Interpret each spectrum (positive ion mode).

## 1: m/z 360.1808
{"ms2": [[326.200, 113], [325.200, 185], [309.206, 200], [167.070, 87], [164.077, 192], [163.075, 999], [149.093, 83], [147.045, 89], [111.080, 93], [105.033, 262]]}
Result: Ion formula probably C20H26NO5+. RT 3.5 min.
Assigned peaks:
- 105.033 C7H5O+
- 111.080 C7H11O+
- 163.075 C10H11O2+
- 167.070 C9H11O3+

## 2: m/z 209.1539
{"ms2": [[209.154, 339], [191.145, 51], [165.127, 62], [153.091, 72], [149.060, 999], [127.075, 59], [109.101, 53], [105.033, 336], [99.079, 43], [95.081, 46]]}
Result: Likely formula C13H20O2 ([M+H]+, ion C13H21O2+). Much of the strong signal is not assigned to this ion. RT 3.5 min.

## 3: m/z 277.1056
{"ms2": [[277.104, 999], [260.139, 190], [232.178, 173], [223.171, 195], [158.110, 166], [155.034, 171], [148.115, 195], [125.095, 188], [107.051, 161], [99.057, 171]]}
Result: Ion formula probably C13H18NaO5+. This ion alone may not settle the call. RT 3.6 min.

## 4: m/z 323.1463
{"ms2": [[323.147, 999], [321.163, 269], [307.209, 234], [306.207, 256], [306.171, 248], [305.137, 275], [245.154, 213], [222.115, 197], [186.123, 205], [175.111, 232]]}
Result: Ion formula probably C15H24NaO6+. This ion alone may not settle the call. RT 3.6 min.

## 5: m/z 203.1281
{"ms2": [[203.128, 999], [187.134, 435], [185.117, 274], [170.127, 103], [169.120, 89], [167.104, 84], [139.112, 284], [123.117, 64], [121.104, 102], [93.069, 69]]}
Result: Likely formula C10H18O4 ([M+H]+, ion C10H19O4+). RT 3.6 min.

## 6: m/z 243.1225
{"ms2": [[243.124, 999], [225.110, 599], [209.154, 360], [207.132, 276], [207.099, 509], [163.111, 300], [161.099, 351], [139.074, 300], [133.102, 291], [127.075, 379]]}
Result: Ion formula probably C12H19O5+. Much of the strong signal is not assigned to this ion. RT 3.6 min.

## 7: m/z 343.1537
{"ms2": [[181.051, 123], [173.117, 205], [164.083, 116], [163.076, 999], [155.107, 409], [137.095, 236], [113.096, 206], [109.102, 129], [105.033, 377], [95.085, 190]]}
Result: Likely Di(propylene glycol) dibenzoate, CC(COCC(C)OC(=O)c1ccccc1)OC(=O)c1ccccc1 or a close isomer (C20H22O5, [M+H]+). RT 3.6 min.
Structure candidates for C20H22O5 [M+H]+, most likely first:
- Di(propylene glycol) dibenzoate, CC(COCC(C)OC(=O)c1ccccc1)OC(=O)c1ccccc1 43%
- 3-(3-benzoyloxypropoxy)propyl benzoate, O=C(OCCCOCCCOC(=O)c1ccccc1)c1ccccc1 5%
- 2-(2-benzoyloxypropoxy)propyl benzoate, CC(COC(=O)c1ccccc1)OCC(C)OC(=O)c1ccccc1 5%
- not listed 47%
Assigned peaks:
- 95.085 C7H11+
- 105.033 C7H5O+
- 113.096 C7H13O+
- 137.095 C9H13O+
- 155.107 C9H15O2+
- 163.076 C10H11O2+
- 164.083 C10H12O2+•
- 173.117 C9H17O3+
- 181.051 C9H9O4+

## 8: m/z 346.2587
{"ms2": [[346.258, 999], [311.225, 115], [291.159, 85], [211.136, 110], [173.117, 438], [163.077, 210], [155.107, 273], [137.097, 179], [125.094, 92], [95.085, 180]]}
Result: Ion formula probably C18H36NO5+. This scan alone may not settle the call. RT 3.6 min.

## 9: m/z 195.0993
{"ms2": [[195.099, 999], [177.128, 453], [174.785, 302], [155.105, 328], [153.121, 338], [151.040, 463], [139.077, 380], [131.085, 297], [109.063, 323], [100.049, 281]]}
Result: Ion formula probably C9H16NaO3+. This scan alone may not settle the call. RT 3.6 min.

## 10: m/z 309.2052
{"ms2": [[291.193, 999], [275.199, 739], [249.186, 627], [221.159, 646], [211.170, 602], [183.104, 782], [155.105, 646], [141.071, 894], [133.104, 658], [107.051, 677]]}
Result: Ion formula probably C18H29O4+. This scan alone may not settle the call. Much of the strong signal is not assigned to this ion. RT 3.7 min.

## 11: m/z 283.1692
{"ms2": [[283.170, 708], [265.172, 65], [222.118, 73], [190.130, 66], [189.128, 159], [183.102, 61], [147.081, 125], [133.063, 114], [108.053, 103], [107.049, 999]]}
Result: Likely formula C19H22O2 ([M+H]+, ion C19H23O2+). RT 3.7 min.
Assigned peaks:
- 107.049 C7H7O+
- 147.081 C10H11O+
- 189.128 C13H17O+ (loss of C6H6O)
- 283.170 C19H23O2+ precursor

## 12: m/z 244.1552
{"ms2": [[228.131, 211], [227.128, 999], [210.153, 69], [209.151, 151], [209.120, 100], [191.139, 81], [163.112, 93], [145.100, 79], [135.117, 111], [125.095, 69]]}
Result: Ion formula probably C12H22NO4+. RT 3.7 min.
Assigned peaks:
- 135.117 C10H15+
- 145.100 C11H13+ (loss of CH9NO4)
- 163.112 C11H15O+ (loss of CH7NO3)
- 227.128 C12H19O4+ (loss of NH3)

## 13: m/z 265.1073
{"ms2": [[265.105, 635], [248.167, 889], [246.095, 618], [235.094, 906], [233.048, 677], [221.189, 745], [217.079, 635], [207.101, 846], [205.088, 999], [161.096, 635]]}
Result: Ion formula probably C14H17O5+. This scan alone may not settle the call. Much of the strong signal is not assigned to this ion. RT 3.7 min.

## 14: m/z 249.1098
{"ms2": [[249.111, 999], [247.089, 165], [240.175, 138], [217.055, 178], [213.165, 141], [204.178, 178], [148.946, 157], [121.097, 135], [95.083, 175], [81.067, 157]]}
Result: Ion formula probably C12H18NaO4+. This scan alone may not settle the call. RT 3.8 min.

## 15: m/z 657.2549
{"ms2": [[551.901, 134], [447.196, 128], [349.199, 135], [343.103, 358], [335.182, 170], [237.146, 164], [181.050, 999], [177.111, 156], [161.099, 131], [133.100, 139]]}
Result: Formula: undetermined. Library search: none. RT 3.8 min.

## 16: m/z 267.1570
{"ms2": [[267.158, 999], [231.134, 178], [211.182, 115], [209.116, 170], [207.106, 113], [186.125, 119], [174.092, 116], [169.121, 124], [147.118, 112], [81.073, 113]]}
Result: Ion formula probably C13H24NaO4+. This scan alone may not settle the call. RT 3.8 min.

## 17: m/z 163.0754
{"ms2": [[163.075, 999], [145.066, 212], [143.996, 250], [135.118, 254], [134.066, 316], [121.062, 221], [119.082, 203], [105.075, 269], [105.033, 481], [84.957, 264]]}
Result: Likely formula C10H10O2 ([M+H]+, ion C10H11O2+). RT 3.9 min.

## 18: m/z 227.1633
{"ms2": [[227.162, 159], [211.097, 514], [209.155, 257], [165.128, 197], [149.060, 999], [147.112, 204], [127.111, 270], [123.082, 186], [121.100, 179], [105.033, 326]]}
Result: Ion formula probably C13H23O3+. This scan alone may not settle the call. Much of the strong signal is not assigned to this ion. RT 3.9 min.

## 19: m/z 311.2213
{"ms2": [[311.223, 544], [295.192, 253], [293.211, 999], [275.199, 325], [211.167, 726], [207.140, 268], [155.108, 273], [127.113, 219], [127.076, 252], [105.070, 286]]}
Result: Ion formula probably C18H31O4+. RT 3.9 min.

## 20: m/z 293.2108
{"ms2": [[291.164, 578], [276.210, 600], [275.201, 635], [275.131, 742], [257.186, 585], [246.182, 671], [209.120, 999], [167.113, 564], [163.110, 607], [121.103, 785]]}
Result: The ion is C18H29O3+. This scan alone may not settle the call. Much of the strong signal is not assigned to this ion. RT 3.9 min.

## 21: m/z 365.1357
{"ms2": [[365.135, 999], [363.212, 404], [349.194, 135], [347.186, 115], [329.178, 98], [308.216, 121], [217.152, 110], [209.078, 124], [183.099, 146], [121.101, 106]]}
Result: The ion is C20H22NaO5+. This ion alone may not settle the call. RT 3.9 min.

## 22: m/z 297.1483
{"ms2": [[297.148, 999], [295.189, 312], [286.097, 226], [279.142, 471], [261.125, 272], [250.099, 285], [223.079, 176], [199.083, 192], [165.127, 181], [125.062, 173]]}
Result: Ion formula probably C19H21O3+. This scan alone may not settle the call. Much of the strong signal is not assigned to this ion. RT 3.9 min.

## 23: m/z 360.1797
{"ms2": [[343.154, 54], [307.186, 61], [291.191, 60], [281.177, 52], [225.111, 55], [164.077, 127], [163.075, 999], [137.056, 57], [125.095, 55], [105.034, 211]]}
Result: Ion formula probably C20H26NO5+. RT 3.9 min.
Assigned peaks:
- 105.034 C7H5O+
- 163.075 C10H11O2+
- 225.111 C12H17O4+
- 343.154 C20H23O5+ (loss of NH3)

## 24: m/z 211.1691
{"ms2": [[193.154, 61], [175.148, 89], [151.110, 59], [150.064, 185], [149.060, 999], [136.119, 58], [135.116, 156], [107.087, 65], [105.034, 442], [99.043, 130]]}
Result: The ion is C13H23O2+. This scan alone may not settle the call. Much of the strong signal is not assigned to this ion. RT 4.0 min.

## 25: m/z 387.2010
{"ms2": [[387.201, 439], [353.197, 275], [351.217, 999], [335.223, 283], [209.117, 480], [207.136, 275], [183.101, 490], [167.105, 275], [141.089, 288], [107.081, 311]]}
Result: Precursor loses C6H12O6 to 207.136. By mass alone: 107.081 C3H11N2O2+. Formula: undetermined. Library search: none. RT 4.0 min.

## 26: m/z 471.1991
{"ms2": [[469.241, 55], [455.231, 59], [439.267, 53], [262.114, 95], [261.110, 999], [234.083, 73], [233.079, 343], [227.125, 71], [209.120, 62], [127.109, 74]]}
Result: Ion formula probably C24H32NaO8+. RT 4.0 min.
Assigned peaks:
- 227.125 C10H20NaO4+
- 233.079 C11H14NaO4+
- 261.110 C13H18NaO4+

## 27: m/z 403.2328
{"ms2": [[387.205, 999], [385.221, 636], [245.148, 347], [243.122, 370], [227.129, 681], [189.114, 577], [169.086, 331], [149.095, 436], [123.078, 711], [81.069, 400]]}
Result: Ion formula probably C20H35O8+. RT 4.0 min.

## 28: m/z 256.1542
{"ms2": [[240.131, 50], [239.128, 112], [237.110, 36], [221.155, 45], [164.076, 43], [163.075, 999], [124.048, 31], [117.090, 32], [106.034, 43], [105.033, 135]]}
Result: Likely formula C13H18O4 ([M+NH4]+, ion C13H22NO4+). This scan alone may not settle the call. RT 4.0 min.
Assigned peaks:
- 105.033 C7H5O+
- 163.075 C10H11O2+ (loss of C3H11NO2)
- 239.128 C13H19O4+ (loss of NH3)

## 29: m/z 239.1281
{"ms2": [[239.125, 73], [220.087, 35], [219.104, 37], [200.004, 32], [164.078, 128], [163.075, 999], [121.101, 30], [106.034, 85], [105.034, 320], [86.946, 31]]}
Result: Likely formula C13H18O4 ([M+H]+, ion C13H19O4+). Class: Benzene and substituted derivatives. This scan alone may not settle the call. RT 4.0 min.
Structure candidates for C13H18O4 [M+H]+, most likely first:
- 1-(2-hydroxypropoxy)propan-2-yl benzoate, CC(O)COCC(C)OC(=O)c1ccccc1 30%
- 3-(3-hydroxypropoxy)propyl benzoate, O=C(OCCCOCCCO)c1ccccc1 11%
- 2-(2-hydroxypropoxy)propyl benzoate, CC(O)COC(C)COC(=O)c1ccccc1 5%
- 1-(1-hydroxypropan-2-yloxy)propan-2-yl benzoate, CC(CO)OCC(C)OC(=O)c1ccccc1 5%
- 2-(1-hydroxypropan-2-yloxy)propyl benzoate, CC(CO)OC(C)COC(=O)c1ccccc1 3%
- not listed 46%
Assigned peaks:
- 105.034 C7H5O+
- 163.075 C10H11O2+ (loss of C3H8O2)
- 239.125 C13H19O4+ precursor

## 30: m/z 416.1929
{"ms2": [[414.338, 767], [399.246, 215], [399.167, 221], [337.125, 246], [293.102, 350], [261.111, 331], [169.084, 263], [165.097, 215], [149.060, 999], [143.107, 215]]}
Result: Ion formula probably C20H26N5O5+. This scan alone may not settle the call. RT 4.1 min.
Assigned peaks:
- 143.107 C8H15O2+
- 149.060 C9H9O2+
- 165.097 C4H13N4O3+
- 169.084 C7H11N3O2+•
- 293.102 C13H15N3O5+•
- 399.167 C20H23N4O5+ (loss of NH3)

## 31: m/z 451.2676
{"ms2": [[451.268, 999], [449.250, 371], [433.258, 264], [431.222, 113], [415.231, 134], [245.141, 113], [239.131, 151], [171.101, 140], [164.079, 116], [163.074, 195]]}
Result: Formula: undetermined. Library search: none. RT 4.1 min.

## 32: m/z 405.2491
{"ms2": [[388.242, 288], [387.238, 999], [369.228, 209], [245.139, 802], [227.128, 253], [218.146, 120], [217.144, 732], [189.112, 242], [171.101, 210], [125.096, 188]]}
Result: Ion formula probably C20H37O8+. RT 4.2 min.
Assigned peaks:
- 125.096 C8H13O+
- 171.101 C9H15O3+
- 189.112 C9H17O4+
- 217.144 C11H21O4+
- 227.128 C12H19O4+
- 245.139 C12H21O5+
- 369.228 C20H33O6+ (loss of 2 H2O)
- 387.238 C20H35O7+ (loss of H2O)

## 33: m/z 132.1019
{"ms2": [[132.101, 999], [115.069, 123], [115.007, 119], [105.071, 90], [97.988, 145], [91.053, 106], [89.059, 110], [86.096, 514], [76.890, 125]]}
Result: Likely formula C6H13NO2 ([M+H]+, ion C6H14NO2+). RT 4.3 min.

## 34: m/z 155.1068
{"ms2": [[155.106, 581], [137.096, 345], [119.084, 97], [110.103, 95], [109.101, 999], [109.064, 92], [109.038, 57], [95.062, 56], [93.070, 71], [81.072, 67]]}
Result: Likely formula C9H14O2 ([M+H]+, ion C9H15O2+). This scan alone may not settle the call. RT 4.3 min.
Structure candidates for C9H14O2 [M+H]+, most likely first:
- 4-methyl-2-propan-2-yl-2,3-dihydropyran-6-one, CC1=CC(=O)OC(C(C)C)C1 34%
- 2-nonen-4-olide, CCCCCC1C=CC(=O)O1 14%
- 2-butan-2-yl-2,3-dihydropyran-6-one, CCC(C)C1CC=CC(=O)O1 3%
- 2-butyl-3-methyl-2H-furan-5-one, CCCCC1OC(=O)C=C1C 3%
- 2-(3-methylcyclohexen-1-yl)acetic acid, CC1C=C(CC(=O)O)CCC1 3%
- not listed 43%
Assigned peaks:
- 93.070 C7H9+ (loss of C2H6O2)
- 109.064 C7H9O+ (loss of C2H6O)
- 109.101 C8H13+ (loss of CH2O2)
- 137.096 C9H13O+ (loss of H2O)
- 155.106 C9H15O2+ precursor

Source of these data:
Organism: Homo sapiens
Mass spectrometer: maXis
Preparation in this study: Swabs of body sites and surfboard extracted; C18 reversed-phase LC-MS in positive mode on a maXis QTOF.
Sample: method: C18 reversed phase, positive mode, maXis; material: skin swab: Hand
Dataset: Surferbiome Ireland
Keywords: surfer, american gut
MassIVE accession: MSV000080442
